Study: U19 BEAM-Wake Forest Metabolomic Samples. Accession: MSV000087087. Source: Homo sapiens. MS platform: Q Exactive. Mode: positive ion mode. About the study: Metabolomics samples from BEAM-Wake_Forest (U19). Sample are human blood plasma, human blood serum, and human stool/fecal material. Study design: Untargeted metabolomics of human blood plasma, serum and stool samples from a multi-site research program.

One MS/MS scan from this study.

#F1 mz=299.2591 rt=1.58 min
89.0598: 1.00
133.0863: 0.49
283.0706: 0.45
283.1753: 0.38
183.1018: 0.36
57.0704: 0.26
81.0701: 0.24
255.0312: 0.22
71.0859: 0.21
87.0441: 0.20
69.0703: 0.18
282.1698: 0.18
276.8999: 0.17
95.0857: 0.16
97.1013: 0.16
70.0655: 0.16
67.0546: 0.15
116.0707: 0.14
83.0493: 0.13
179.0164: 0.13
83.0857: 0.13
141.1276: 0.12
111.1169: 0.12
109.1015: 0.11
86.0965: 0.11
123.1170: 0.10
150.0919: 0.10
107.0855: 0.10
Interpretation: By mass alone: 141.1276 C9H17O+, 133.0863 C6H13O3+, 123.1170 C9H15+, 111.1169 C8H15+, 109.1015 C8H13+, 97.1013 C7H13+, 95.0857 C7H11+, 89.0598 C4H9O2+, 87.0441 C4H7O2+, 86.0965 C5H12N+, 83.0857 C6H11+, 83.0493 C5H7O+, 81.0701 C6H9+, 71.0859 C5H11+, 70.0655 C4H8N+, 69.0703 C5H9+, 67.0546 C5H7+, 57.0704 C4H9+. Possible markers: 133.0863 (polyethylene glycol unit), 89.0598 (polyethylene glycol unit), 70.0655 (proline immonium).
